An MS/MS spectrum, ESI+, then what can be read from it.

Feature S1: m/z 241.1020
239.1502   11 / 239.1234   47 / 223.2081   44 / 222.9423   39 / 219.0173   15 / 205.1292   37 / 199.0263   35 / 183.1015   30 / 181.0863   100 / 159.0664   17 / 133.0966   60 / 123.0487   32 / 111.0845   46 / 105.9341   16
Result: Losses from the precursor: HCl to 205.1292. Low-mass fragments fit 133.0966 C5H13N2O2+. Retention time: 247 s.

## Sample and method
Mass spectrometer: maXis
Run type: blank
Data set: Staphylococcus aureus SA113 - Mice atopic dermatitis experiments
